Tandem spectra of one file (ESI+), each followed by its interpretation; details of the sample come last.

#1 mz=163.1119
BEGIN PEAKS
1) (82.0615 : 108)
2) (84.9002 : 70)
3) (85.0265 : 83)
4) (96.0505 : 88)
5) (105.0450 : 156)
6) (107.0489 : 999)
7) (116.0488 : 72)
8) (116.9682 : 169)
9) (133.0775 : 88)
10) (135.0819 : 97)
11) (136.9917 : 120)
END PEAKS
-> Precursor loses C4H8 to 107.0489. By mass alone: 105.0450 C6H5N2+. No formula scored well. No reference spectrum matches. RT = 4.2 min

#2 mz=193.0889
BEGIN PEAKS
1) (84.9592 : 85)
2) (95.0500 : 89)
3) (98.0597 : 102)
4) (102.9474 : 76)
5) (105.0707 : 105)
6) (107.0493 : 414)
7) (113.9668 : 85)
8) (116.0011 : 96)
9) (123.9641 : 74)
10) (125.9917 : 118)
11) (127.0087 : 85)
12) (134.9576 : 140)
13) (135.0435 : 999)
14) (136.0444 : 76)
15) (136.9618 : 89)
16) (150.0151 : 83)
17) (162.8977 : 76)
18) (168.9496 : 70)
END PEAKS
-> No formula scored well. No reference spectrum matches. RT = 2.7 min

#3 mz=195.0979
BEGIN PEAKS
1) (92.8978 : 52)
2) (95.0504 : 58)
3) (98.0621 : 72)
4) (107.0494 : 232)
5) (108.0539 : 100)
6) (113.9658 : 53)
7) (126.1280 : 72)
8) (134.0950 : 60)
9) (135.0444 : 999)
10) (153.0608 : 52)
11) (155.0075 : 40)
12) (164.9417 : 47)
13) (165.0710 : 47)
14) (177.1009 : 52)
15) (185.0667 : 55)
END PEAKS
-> No formula scored well. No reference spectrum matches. RT = 2.4 min

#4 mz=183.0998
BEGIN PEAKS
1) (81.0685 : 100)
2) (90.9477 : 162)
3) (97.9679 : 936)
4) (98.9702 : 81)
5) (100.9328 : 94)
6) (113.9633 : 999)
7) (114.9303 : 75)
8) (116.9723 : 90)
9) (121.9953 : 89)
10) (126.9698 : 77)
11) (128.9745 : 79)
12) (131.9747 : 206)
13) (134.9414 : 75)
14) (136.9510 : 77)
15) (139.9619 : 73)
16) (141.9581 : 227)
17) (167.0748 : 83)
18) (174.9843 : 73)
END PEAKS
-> Reads as inorganic or metal-containing ion. RT = 2.2 min

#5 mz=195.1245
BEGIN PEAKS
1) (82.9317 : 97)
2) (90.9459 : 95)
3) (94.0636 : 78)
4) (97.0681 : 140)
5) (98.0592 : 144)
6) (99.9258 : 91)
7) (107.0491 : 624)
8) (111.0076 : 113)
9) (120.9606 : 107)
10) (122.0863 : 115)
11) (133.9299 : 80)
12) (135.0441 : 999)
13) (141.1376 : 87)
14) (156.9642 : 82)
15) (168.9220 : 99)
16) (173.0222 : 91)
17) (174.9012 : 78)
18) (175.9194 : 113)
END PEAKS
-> No formula scored well. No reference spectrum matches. RT = 1.3 min

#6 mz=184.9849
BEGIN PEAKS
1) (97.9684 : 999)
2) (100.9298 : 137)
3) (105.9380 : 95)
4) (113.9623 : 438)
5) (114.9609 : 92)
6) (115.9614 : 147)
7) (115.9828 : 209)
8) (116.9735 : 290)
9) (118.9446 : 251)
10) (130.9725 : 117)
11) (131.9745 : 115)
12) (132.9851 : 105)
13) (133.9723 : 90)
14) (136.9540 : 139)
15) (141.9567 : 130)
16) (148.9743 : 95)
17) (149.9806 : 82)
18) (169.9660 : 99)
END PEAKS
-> Reads as inorganic or metal-containing ion. RT = 0.9 min

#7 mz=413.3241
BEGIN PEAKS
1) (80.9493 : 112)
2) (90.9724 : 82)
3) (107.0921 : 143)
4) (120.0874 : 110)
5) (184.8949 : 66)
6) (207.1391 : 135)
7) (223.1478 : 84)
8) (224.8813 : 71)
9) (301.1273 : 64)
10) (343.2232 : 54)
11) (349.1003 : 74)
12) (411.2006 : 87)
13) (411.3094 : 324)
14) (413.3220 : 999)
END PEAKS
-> No formula scored well. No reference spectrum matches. RT = 6.8 min

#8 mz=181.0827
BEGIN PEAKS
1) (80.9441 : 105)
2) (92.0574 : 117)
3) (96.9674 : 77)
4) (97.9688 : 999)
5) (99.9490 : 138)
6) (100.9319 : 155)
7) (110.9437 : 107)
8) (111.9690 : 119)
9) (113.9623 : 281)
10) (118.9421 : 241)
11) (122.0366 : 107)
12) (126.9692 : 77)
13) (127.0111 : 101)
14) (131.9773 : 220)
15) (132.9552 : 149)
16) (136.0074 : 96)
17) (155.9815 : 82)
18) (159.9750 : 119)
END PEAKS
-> Reads as inorganic or metal-containing ion. A better scan would help confirm this. RT = 2.3 min

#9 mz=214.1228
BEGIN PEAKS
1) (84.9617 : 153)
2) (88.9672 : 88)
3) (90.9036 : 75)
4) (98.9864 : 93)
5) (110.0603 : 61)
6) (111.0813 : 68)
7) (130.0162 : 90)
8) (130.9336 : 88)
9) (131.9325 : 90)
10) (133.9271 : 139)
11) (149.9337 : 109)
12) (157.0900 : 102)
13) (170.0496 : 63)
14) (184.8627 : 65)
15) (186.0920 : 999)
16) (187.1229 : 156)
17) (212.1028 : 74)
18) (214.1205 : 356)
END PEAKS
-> Ion formula probably C14H16NO+. RT = 2.9 min.
Fragment ions: m/z 110.0603 C6H8NO+ (loss of C8H8); m/z 111.0813 C7H11O+ (loss of C7H5N); m/z 186.0920 C12H12NO+ (loss of C2H4); m/z 214.1205 precursor

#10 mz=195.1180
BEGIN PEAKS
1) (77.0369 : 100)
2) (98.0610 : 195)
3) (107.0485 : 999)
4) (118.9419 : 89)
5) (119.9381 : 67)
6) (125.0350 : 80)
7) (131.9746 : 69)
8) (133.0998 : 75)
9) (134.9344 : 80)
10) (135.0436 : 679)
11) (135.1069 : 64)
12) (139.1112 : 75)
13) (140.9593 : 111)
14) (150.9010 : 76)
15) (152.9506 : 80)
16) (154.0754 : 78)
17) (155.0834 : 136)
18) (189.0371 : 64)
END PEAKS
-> No formula scored well. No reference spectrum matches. RT = 3.6 min

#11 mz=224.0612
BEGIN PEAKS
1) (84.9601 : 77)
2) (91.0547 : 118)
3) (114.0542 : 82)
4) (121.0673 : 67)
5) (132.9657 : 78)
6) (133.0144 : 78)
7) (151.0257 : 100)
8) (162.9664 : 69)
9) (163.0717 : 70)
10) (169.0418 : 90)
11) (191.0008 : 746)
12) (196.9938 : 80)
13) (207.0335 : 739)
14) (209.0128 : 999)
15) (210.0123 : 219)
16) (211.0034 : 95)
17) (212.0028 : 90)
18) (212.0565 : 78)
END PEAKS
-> Precursor loses NH3 to 207.0335. No formula scored well. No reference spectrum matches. RT = 4.6 min

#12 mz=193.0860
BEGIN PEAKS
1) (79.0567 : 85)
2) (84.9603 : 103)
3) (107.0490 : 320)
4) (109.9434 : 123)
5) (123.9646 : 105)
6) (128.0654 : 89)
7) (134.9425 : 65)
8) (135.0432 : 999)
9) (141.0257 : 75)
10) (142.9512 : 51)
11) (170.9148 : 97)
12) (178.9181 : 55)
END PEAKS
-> Ion C11H13O3+, likely [M+H]+ of C11H12O3; structure open. A better scan would help confirm this. RT = 2.5 min.
Ranked candidates for C11H12O3 [M+H]+: Piperonyl acetone, CC(=O)CCc1ccc2c(c1)OCO2 (21%); 2,2-dimethyl-4H-1,3-benzodioxine-6-carbaldehyde, CC1(C)OCc2cc(C=O)ccc2O1 (7%); not listed (72%)
Fragment ions: m/z 107.0490 C7H7O+ (loss of C4H6O2); m/z 135.0432 C8H7O2+ (loss of C3H6O)

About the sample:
Instrument: maXis
Method: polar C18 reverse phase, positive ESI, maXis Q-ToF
Run type: blank
Study: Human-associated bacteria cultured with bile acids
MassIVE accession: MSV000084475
